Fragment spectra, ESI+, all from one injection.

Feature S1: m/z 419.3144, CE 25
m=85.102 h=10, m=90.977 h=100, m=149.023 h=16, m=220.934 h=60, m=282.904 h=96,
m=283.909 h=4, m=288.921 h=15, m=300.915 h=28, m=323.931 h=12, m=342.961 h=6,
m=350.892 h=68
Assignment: The ion is C26H43O4+. Much of the strong signal is not assigned to this ion. The spectrum may be mixed. RT = 22.8 min

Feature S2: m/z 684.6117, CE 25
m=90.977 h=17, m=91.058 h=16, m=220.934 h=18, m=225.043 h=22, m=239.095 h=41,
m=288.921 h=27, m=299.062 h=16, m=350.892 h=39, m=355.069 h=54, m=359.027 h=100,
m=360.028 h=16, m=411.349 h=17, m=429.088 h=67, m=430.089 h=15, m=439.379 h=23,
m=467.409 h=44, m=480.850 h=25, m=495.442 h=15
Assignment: Reads as siloxane background ion. (p = 0.95) The spectrum may be mixed. RT = 22.7 min

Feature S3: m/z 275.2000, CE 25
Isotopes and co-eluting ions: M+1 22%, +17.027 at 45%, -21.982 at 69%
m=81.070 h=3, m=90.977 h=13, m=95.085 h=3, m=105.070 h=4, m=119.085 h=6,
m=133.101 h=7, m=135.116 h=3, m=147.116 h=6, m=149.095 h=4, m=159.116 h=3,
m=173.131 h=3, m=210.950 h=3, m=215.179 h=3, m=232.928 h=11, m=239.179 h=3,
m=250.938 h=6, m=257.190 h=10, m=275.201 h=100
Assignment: The ion is C18H27O2+. (p = 1.00). RT = 22.8 min

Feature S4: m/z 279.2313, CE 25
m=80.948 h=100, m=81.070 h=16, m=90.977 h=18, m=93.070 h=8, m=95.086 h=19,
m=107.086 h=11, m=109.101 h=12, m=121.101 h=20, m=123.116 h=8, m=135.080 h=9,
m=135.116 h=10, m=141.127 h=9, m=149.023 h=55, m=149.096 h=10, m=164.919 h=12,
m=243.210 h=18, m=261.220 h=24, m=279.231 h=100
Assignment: The ion is C18H31O2+. The spectrum may be mixed. RT = 22.8 min

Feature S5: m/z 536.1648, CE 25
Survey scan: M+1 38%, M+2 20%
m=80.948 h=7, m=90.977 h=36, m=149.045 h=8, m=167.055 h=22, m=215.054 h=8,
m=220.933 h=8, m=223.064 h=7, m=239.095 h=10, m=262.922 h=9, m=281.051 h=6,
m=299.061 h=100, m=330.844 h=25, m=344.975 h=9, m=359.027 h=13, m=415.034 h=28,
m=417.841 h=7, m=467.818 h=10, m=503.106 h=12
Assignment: Reads as siloxane background ion. (p = 0.95). RT = 22.8 min

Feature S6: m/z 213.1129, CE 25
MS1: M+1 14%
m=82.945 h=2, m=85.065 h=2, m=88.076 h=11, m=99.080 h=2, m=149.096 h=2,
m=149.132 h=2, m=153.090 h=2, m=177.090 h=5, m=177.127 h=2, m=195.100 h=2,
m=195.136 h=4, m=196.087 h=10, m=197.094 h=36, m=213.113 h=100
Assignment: Likely formula C12H12N4 ([M+H]+, ion C12H13N4+). (p = 0.86). RT = 22.8 min.
Ranked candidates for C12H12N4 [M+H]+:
- carbazole-3,6,9-triamine, Nc1ccc2c(c1)c1cc(N)ccc1n2N, p=12%
- carbazole-2,7,9-triamine, Nc1ccc2c3ccc(N)cc3n(N)c2c1, p=10%
- 5,10-dihydrophenazine-2,8-diamine, Nc1ccc2c(c1)Nc1cc(N)ccc1N2, p=5%
- biphenylene-2,3,6,7-tetramine, Nc1cc2c(cc1N)-c1cc(N)c(N)cc1-2, p=5%
- something else, p=68%

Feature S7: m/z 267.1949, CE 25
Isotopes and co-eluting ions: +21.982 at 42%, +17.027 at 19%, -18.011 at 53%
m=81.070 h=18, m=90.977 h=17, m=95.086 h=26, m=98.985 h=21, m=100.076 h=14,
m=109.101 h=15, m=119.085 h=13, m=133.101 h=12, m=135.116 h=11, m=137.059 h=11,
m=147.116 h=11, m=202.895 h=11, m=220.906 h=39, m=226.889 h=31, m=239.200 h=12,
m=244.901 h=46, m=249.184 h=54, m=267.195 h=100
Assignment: The ion is C16H27O3+. (p = 0.94). RT = 22.8 min

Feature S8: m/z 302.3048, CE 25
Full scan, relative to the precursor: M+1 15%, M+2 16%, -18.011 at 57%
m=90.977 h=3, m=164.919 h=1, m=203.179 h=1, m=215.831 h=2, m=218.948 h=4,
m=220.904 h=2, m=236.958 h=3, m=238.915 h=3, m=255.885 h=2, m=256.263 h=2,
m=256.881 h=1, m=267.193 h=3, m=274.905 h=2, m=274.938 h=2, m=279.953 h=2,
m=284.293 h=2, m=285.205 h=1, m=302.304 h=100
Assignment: Best ion formula, uncertain: C18H40NO2+. The call may need more than this one scan. RT = 22.8 min

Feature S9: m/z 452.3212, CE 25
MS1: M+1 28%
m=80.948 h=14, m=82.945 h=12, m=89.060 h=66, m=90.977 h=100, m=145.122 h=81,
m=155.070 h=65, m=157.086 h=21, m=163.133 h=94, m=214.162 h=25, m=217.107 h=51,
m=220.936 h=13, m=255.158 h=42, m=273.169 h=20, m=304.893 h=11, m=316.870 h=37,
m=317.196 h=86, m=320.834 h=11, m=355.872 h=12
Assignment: The ion is C22H46NO8+. Much of the strong signal is not assigned to this ion. RT = 22.8 min

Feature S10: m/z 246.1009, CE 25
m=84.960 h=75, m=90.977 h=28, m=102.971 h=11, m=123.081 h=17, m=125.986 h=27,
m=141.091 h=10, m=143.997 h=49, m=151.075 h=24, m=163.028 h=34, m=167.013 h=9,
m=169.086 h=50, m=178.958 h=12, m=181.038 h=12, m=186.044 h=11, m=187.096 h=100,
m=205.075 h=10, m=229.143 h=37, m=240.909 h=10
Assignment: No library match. No confident formula. Small ions: 141.091 C8H13O2+, 123.081 C8H11O+. The spectrum may be mixed. RT = 22.8 min

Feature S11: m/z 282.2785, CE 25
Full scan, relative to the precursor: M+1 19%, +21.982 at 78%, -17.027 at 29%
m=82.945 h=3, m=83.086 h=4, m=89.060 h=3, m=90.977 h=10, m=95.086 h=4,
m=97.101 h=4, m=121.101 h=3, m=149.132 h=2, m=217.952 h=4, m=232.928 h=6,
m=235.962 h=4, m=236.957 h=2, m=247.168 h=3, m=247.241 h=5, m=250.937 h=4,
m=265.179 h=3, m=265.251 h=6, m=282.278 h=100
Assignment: The ion is C18H36NO+. RT = 22.8 min

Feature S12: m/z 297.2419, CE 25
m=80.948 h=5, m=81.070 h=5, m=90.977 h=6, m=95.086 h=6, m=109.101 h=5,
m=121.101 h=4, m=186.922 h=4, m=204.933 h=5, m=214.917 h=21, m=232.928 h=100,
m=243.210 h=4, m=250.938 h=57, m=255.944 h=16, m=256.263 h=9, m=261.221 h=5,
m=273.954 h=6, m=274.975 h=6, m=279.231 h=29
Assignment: The ion is C18H33O3+. Much of the strong signal is not assigned to this ion. The spectrum may be mixed. RT = 22.7 min

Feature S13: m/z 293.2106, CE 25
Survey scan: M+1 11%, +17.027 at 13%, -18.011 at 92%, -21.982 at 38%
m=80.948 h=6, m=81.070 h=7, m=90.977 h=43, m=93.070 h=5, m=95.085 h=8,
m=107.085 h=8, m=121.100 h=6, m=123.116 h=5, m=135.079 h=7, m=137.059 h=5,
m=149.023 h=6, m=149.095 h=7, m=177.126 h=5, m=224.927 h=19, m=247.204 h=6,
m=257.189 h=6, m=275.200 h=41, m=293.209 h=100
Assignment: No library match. No confident formula. Small ions: 107.085 C8H11+, 95.085 C7H11+, 81.070 C6H9+. RT = 22.8 min

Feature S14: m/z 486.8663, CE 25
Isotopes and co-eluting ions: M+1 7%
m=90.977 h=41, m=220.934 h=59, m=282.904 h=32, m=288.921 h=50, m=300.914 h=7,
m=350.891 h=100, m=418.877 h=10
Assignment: Reads as inorganic or metal-containing ion. (p = 0.80). RT = 22.8 min

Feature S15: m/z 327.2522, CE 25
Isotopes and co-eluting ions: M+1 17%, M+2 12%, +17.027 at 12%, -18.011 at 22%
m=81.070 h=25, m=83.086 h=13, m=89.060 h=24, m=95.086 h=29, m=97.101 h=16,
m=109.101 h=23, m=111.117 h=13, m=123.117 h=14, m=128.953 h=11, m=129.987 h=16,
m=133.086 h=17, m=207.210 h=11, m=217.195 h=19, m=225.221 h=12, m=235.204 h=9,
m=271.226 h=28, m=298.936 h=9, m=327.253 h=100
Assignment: Tentatively the lipid MG 16:2 (C19H34O4, [M+H]+). (p = 0.63). RT = 22.8 min

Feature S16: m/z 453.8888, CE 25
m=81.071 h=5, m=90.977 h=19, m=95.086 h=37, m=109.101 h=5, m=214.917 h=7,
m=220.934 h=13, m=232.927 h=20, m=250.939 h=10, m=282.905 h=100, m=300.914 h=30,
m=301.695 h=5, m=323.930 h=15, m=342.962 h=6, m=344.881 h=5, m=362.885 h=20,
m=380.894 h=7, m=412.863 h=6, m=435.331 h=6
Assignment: Reads as inorganic or metal-containing ion. (p = 0.80). RT = 22.8 min

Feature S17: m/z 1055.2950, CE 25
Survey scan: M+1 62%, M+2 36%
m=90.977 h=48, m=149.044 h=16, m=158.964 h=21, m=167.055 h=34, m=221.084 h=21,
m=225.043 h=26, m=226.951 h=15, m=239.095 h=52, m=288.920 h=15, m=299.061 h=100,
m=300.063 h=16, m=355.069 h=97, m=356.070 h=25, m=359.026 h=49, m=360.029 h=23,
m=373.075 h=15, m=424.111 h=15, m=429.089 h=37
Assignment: Reads as siloxane background ion. (p = 0.95). RT = 22.8 min

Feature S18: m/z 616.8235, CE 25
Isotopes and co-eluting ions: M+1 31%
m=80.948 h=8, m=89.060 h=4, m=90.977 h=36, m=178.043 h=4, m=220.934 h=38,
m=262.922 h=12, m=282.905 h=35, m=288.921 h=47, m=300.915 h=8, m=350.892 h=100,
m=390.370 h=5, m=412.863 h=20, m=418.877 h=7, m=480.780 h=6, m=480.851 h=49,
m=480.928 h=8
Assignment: Reads as inorganic or metal-containing ion. (p = 0.80). RT = 22.8 min

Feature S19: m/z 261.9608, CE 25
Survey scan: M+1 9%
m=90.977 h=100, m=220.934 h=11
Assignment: Reads as inorganic or metal-containing ion. (p = 0.80). RT = 22.8 min

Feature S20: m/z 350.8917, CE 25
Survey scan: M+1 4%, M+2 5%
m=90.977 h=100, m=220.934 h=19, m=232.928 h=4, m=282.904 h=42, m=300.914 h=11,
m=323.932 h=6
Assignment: Reads as inorganic or metal-containing ion. (p = 0.80). RT = 22.8 min

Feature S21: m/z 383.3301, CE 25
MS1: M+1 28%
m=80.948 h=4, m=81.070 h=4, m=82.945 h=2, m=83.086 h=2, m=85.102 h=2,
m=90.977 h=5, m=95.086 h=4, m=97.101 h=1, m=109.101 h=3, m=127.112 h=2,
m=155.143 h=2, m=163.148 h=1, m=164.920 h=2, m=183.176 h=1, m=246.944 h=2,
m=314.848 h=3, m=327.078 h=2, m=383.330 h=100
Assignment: Best ion formula, uncertain: C27H43O+. The call may need more than this one scan. RT = 22.8 min

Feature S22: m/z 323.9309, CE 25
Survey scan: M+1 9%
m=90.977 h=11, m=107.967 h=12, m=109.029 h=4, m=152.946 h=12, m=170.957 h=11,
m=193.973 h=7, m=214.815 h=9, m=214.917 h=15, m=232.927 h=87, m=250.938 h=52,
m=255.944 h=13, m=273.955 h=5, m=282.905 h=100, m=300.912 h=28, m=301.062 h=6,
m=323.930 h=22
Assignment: Reads as inorganic or metal-containing ion. (p = 0.80). RT = 22.8 min

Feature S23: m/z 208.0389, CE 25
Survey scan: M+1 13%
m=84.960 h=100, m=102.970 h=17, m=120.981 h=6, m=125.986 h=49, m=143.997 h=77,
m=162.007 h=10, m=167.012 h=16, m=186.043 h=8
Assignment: Reads as calcium adduct ion (CaC7H10N3O2+). (p = 0.60). RT = 22.8 min

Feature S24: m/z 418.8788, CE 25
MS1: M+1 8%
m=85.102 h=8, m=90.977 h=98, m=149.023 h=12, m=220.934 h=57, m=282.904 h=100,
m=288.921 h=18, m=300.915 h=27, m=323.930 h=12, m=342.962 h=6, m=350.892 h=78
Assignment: Reads as inorganic or metal-containing ion. (p = 0.80). RT = 22.8 min

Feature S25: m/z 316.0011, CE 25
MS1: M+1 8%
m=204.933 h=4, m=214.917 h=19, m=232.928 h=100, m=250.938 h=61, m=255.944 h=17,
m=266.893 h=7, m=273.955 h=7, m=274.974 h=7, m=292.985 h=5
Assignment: Reads as inorganic or metal-containing ion. (p = 0.80). RT = 22.8 min

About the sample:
Organism or sample type: Homo sapiens
Mass spectrometer: ABI Sciex 6600 TripleTOF
This injection: strain: PLC/PRF/5 (PLC) hepatocellular carcinoma cell line; material: Cultured cells; genotype: circLARP2 knockout; chromatography: HILIC; ACQUITY UPLC BEH Amide (100 x 2.1mm,1.7um)
Data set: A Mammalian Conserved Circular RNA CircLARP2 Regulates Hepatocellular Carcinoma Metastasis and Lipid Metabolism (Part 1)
